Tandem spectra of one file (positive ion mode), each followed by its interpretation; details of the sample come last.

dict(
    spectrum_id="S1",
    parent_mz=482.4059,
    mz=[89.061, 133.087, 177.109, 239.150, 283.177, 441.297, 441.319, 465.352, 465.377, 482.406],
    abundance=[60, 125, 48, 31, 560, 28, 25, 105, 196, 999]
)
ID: Composition C25H56NO7+; not identified further. A better scan would help confirm this. Retention time: 5.1 min.

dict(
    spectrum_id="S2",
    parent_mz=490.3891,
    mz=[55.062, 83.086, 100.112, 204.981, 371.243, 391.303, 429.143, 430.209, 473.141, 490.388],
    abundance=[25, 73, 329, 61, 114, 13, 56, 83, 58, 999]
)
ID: Ion formula probably C30H52NO4+. A better scan would help confirm this. (p = 0.80). Retention time: 5.1 min.
Peak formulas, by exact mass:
490.388 = precursor
100.112 = C6H14N+
83.086 = C6H11+

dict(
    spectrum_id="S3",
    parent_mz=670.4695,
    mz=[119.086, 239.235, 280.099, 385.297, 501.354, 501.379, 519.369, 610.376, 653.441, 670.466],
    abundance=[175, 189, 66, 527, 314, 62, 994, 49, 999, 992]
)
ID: Ion formula probably C40H64NO7+. (p = 0.62). Retention time: 5.2 min.
Peak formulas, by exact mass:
670.466 = precursor
653.441 = C40H61O7+
519.369 = C31H51O6+
501.379 = C28H53O7+
385.297 = C25H39NO2+•
119.086 = C9H11+

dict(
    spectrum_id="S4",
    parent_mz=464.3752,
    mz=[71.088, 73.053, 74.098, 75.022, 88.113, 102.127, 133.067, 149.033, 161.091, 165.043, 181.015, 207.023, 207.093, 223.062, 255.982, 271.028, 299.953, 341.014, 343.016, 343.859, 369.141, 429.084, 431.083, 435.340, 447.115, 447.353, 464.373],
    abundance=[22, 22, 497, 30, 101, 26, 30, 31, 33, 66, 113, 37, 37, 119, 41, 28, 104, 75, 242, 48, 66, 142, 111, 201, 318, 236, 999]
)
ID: Fragments with one fitting formula: 161.091 C6H13N2O3+, 102.127 C6H16N+, 88.113 C5H14N+. Retention time: 5.2 min.

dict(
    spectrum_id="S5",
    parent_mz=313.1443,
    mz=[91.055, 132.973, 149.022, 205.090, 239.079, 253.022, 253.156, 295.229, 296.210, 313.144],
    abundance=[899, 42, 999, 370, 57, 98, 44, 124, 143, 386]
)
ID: Ion formula probably C19H21O4+. A better scan would help confirm this. Retention time: 5.3 min.

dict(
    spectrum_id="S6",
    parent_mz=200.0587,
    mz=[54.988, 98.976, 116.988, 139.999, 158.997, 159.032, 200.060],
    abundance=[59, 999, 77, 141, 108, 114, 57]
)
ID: Likely calcium adduct ion: CaC7H14NO3+. (p = 0.58). Retention time: 5.3 min.

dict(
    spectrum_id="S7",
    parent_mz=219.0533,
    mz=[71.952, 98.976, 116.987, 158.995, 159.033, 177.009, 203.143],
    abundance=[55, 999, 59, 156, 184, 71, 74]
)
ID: Reads as metal adduct ion. (p = 0.60). Retention time: 5.3 min.

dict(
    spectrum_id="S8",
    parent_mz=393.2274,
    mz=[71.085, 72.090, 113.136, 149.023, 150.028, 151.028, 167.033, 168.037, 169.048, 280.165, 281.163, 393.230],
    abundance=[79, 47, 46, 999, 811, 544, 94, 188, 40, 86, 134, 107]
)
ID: Ion formula probably C22H33O6+. Another ion of the same compound would help confirm this. Much of the strong signal is not assigned to this ion. Retention time: 5.3 min.

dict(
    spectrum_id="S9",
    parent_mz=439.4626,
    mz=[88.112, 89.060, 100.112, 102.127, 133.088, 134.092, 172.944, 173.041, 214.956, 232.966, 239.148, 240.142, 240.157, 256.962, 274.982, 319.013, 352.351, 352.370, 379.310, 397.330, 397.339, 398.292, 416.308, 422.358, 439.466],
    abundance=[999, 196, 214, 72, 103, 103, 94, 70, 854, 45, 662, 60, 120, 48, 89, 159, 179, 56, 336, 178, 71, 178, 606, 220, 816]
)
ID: Fragments with one fitting formula: 100.112 C6H14N+, 89.060 C4H9O2+, 88.112 C5H14N+. Possible markers: 89.060 (polyethylene glycol unit). Retention time: 5.4 min.

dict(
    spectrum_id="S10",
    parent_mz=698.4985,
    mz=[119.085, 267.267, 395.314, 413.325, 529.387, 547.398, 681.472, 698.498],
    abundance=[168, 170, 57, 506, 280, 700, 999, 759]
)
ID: Ion formula probably C42H68NO7+. (p = 0.64). Retention time: 5.9 min.
Peak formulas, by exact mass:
698.498 = precursor
681.472 = C42H65O7+
547.398 = C33H55O6+
529.387 = C33H53O5+
413.325 = C24H45O5+
395.314 = C24H43O4+
267.267 = C18H35O+
119.085 = C9H11+
Chance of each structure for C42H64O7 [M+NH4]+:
CCCCCCCCCCCCCCCCCC(=O)OCC(O)C1OC(c2ccc(C)c(C)c2)OC2COC(c3ccc(C)c(C)c3)OC21: 0.23
something else: 0.77

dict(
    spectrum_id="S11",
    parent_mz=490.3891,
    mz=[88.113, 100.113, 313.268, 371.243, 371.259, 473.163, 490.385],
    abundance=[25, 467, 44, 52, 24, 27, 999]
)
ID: Ranked ion formulas (unconfirmed): C30H52NO4+ (score 0.62, explains 42%). If right, neutral C30H51NO4, [M+H]+. Fragments with one fitting formula: 100.113 C6H14N+. Retention time: 6.5 min.

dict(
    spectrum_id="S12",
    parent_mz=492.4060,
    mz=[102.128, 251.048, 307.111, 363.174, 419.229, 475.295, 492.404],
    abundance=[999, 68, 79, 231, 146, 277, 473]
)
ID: Ranked ion formulas (unconfirmed): C30H54NO4+ (score 0.58, explains 42%). If right, neutral C30H53NO4, [M+H]+. Fragments with one fitting formula: 102.128 C6H16N+. Retention time: 6.6 min.

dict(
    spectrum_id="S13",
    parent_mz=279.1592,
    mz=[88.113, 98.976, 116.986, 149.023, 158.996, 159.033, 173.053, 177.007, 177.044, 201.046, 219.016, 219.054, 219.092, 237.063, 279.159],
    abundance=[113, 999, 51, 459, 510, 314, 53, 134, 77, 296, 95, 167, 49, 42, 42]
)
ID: Likely calcium adduct ion: CaC10H27N2O4+. (p = 0.73). Retention time: 6.6 min.

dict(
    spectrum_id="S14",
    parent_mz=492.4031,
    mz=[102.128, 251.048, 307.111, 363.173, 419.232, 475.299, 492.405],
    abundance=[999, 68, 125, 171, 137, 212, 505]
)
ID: Ranked ion formulas (unconfirmed): C30H54NO4+ (score 0.33, explains 39%). Fragments with one fitting formula: 102.128 C6H16N+. Retention time: 6.7 min.

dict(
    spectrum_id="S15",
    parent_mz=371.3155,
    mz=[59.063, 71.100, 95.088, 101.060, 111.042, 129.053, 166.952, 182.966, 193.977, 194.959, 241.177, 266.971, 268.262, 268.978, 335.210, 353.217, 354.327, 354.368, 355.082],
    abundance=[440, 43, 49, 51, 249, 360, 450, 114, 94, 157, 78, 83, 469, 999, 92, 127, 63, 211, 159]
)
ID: Likely formula C22H42O4 ([M+H]+, ion C22H43O4+). Retention time: 7.0 min.

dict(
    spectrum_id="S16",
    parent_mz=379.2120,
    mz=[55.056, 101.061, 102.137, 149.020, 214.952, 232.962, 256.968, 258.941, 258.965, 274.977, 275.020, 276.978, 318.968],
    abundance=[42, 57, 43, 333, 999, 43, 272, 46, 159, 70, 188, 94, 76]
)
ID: Ion formula probably C21H31O6+. Another ion of the same compound would help confirm this. Much of the strong signal is not assigned to this ion. Retention time: 7.0 min.

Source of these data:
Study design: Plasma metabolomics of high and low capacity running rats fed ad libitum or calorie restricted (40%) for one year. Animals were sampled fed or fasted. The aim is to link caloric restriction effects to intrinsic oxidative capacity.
Material: lipid standards
Run type: standard
Method: reversed phase LC-QTOF
Data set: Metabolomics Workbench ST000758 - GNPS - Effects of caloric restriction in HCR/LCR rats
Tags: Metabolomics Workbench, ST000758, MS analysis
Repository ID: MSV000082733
